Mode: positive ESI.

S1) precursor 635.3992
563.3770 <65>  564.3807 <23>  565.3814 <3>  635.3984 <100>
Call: Likely formula C30H60O12 ([M+Na]+, ion C30H60NaO12+). Another ion of the same compound would help confirm this. Estimated probability 0.90. tR 271 s.

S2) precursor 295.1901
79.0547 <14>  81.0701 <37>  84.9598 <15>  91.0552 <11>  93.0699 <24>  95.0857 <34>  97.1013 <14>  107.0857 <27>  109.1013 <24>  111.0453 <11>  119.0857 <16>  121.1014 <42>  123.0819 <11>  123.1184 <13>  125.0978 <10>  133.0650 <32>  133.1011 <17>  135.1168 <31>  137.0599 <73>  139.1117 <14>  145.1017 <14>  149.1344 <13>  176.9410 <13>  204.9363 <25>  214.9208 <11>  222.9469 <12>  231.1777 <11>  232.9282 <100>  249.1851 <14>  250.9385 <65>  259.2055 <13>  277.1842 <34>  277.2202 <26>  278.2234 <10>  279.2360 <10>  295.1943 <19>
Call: Ion formula probably C17H27O4+. Estimated probability 0.63. tR 264 s.
Peaks: 249.1851 C16H25O2+; 145.1017 C11H13+; 139.1117 C9H15O+; 137.0599 C8H9O2+; 135.1168 C10H15+; 133.1011 C10H13+; 133.0650 C9H9O+; 121.1014 C9H13+; 119.0857 C9H11+; 109.1013 C8H13+; 107.0857 C8H11+; 97.1013 C7H13+; 95.0857 C7H11+; 93.0699 C7H9+; 91.0552 C7H7+; 81.0701 C6H9+; 79.0547 C6H7+

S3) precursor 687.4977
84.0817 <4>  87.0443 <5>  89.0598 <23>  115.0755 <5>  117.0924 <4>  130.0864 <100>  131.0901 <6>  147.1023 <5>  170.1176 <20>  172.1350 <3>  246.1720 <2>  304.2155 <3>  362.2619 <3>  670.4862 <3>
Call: Composition C38H72O8P+; not identified further. This scan alone may not settle the call. Some main peaks are unassigned, so the spectrum may be mixed. tR 270 s.

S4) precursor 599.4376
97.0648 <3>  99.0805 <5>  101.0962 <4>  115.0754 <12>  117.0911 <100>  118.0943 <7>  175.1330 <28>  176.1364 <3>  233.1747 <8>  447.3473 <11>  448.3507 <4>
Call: [M+H]+ of C30H62O11; best candidate, uncertain: PPG (10), CC(O)COC(C)COC(C)COC(C)COC(C)COC(C)COC(C)COC(C)COC(C)COC(C)CO. Class: Organooxygen compounds. Estimated probability 0.51. tR 267 s.
Possible structures for C30H62O11 [M+H]+ (probability): 0.51 PPG (10), CC(O)COC(C)COC(C)COC(C)COC(C)COC(C)COC(C)COC(C)COC(C)COC(C)CO; 0.09 CC(O)COC(C)COC(C)COC(C)COC(C)COCC(C)OCC(C)OCC(C)OCC(C)OCC(C)O; 0.40 something else
Peaks: 233.1747 C12H25O4+; 175.1330 C9H19O3+; 117.0911 C6H13O2+; 115.0754 C6H11O2+; 101.0962 C6H13O+; 99.0805 C6H11O+

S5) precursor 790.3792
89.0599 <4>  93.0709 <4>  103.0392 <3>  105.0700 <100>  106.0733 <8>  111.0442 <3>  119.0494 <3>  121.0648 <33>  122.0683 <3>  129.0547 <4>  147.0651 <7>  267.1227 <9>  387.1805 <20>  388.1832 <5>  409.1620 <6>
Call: Ion formula probably C44H56NO12+. Another ion of the same compound would help confirm this. Estimated probability 0.70. tR 267 s.
Peaks: 387.1805 C22H27O6+; 267.1227 C14H19O5+; 147.0651 C6H11O4+; 129.0547 C6H9O3+; 121.0648 C8H9O+; 105.0700 C8H9+; 93.0709 C7H9+

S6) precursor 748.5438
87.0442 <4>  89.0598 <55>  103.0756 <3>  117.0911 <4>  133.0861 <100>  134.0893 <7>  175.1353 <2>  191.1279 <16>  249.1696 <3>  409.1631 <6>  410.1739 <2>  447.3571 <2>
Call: Ion formula probably C36H78NO14+. Class: Organooxygen compounds. Estimated probability 0.53. tR 268 s.
Peaks: 191.1279 C9H19O4+; 133.0861 C6H13O3+; 117.0911 C6H13O2+; 89.0598 C4H9O2+; 87.0442 C4H7O2+

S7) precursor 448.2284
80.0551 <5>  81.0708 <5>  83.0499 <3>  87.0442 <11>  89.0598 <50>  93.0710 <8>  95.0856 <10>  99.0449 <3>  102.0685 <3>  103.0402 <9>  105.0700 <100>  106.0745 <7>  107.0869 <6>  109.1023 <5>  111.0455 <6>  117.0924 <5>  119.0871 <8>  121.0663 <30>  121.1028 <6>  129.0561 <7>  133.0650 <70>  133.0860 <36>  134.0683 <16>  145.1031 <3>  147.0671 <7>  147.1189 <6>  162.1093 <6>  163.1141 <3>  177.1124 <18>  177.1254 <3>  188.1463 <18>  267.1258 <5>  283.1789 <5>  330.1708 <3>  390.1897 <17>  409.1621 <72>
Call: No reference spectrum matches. No formula scored well. Fragments with one fitting formula: 133.0860 C6H13O3+, 105.0700 C8H9+, 95.0856 C7H11+, 89.0598 C4H9O2+, 87.0442 C4H7O2+. Possible markers: 133.0860 (polyethylene glycol unit), 89.0598 (polyethylene glycol unit). tR 268 s.

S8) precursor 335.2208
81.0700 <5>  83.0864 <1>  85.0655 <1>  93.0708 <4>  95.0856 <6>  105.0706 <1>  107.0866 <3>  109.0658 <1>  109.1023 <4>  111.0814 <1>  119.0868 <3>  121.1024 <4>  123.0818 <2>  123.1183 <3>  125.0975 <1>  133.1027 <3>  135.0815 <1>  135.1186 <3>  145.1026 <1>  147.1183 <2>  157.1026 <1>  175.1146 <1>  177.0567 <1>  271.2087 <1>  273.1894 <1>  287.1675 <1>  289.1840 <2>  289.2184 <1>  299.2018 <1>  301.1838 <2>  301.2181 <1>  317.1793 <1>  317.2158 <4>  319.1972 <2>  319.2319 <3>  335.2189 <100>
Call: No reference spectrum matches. No formula scored well. Fragments with one fitting formula: 105.0706 C8H9+, 95.0856 C7H11+, 85.0655 C5H9O+, 83.0864 C6H11+, 81.0700 C6H9+. tR 264 s.

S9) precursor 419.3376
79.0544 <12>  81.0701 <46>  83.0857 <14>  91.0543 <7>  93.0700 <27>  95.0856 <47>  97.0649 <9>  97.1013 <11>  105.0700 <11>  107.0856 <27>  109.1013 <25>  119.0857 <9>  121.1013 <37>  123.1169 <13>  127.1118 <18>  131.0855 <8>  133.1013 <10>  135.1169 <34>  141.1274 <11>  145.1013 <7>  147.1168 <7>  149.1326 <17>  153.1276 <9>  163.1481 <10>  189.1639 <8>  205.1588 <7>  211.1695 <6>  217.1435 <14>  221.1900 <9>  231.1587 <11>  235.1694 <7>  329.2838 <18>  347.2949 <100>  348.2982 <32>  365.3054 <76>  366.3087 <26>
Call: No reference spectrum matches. Formula candidates: C23H47O6+ 0.73. Top candidate: [M+H]+ of C23H46O6. Assuming C23H47O6+: fragments: 365.3054 C23H41O3+, 347.2949 C23H39O2+, 329.2838 C23H37O+, 231.1587 C12H23O4+, 221.1900 C15H25O+, 217.1435 C11H21O4+, 211.1695 C13H23O2+, 205.1588 C14H21O+, 189.1639 C14H21+, 163.1481 C12H19+, 153.1276 C10H17O+, 149.1326 C11H17+, 147.1168 C11H15+, 145.1013 C11H13+, 141.1274 C9H17O+, 135.1169 C10H15+, 133.1013 C10H13+, 131.0855 C10H11+, 127.1118 C8H15O+, 123.1169 C9H15+, 121.1013 C9H13+, 119.0857 C9H11+, 109.1013 C8H13+, 107.0856 C8H11+, 105.0700 C8H9+, 97.1013 C7H13+, 97.0649 C6H9O+, 95.0856 C7H11+, 93.0700 C7H9+, 91.0543 C7H7+, 83.0857 C6H11+, 81.0701 C6H9+, 79.0544 C6H7+. Neutral losses: 3 H2O to 365.3054. tR 270 s.

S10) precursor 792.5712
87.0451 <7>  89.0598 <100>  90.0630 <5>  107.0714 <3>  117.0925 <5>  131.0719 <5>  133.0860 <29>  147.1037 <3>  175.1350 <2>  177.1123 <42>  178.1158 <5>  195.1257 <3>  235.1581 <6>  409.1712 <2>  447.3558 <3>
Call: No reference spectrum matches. No formula scored well. Fragments with one fitting formula: 133.0860 C6H13O3+, 89.0598 C4H9O2+. Possible markers: 133.0860 (polyethylene glycol unit), 89.0598 (polyethylene glycol unit). tR 270 s.

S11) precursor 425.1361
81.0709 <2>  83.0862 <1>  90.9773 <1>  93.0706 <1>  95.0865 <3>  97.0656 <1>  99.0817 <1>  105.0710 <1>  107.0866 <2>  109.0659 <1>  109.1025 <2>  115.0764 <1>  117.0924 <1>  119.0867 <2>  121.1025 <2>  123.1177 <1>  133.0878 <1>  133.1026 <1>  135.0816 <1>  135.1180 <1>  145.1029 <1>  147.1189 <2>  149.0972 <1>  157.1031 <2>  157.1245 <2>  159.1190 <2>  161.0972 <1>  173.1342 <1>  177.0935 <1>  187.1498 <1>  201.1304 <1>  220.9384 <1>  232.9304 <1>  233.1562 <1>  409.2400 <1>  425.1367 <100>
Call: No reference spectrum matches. No formula scored well. Fragments with one fitting formula: 97.0656 C6H9O+, 93.0706 C7H9+, 83.0862 C6H11+. tR 266 s.

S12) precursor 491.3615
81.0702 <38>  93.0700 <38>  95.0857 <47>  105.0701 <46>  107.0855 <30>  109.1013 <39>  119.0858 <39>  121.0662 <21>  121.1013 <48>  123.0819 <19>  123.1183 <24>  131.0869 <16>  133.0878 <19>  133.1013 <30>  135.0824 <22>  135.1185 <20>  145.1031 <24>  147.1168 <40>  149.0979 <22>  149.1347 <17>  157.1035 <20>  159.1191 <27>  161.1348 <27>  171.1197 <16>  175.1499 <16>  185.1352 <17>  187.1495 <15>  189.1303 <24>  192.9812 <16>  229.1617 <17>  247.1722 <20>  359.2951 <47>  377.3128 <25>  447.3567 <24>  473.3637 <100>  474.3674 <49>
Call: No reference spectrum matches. No formula scored well. Fragments with one fitting formula: 147.1168 C11H15+, 133.1013 C10H13+, 121.1013 C9H13+, 119.0858 C9H11+, 109.1013 C8H13+, 107.0855 C8H11+, 105.0701 C8H9+, 95.0857 C7H11+, 93.0700 C7H9+, 81.0702 C6H9+. tR 265 s.

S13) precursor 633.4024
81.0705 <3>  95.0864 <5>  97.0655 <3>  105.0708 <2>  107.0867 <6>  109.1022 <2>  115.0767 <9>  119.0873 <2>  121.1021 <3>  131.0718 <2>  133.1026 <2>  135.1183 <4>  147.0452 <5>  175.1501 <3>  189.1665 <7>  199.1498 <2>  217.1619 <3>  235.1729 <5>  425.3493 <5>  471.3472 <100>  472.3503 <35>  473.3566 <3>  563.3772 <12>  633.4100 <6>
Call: Ion formula probably C36H57O9+. Estimated probability 0.51. tR 265 s.
Peaks: 471.3472 C30H47O4+; 95.0864 C7H11+

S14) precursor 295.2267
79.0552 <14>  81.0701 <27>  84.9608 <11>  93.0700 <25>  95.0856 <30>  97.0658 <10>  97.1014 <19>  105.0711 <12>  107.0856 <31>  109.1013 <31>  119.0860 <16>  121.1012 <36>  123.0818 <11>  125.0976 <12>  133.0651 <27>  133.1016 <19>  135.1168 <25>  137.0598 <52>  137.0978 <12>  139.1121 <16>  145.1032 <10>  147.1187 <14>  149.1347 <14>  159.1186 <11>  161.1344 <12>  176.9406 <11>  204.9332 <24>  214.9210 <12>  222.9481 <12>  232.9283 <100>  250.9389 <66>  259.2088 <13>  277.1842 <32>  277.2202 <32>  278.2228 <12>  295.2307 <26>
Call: Ion formula probably C18H31O3+. tR 264 s.

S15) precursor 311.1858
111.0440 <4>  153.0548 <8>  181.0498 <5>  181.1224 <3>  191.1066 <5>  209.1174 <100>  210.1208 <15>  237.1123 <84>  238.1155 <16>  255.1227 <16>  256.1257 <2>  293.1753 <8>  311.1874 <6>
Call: Likely formula C17H26O5 ([M+H]+, ion C17H27O5+). Estimated probability 0.87. tR 274 s.
Peaks: 311.1874 C17H27O5+ precursor; 293.1753 C17H25O4+; 255.1227 C13H19O5+; 237.1123 C13H17O4+; 209.1174 C12H17O3+; 191.1066 C12H15O2+; 181.0498 C9H9O4+; 153.0548 C8H9O3+; 111.0440 C6H7O2+

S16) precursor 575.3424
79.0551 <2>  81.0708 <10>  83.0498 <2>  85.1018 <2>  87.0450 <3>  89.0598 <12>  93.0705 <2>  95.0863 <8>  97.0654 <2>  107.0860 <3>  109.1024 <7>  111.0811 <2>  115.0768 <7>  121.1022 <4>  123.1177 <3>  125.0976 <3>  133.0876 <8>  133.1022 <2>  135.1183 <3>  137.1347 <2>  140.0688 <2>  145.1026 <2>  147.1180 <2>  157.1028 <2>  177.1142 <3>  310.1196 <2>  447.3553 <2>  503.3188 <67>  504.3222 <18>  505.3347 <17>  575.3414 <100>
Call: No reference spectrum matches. No formula scored well. Fragments with one fitting formula: 95.0863 C7H11+, 89.0598 C4H9O2+. Possible markers: 89.0598 (polyethylene glycol unit). tR 264 s.

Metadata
Species: Zea mays with Bacillus subtilis
Acquired on: Q-Exactive
Preparation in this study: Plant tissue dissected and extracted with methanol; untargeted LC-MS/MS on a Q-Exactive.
Treatment: Bacillus subtilis inoculation
Material: corn plant tissue
Extract: methanol
Dataset: Corn-Bacillus Interaction V
Accession: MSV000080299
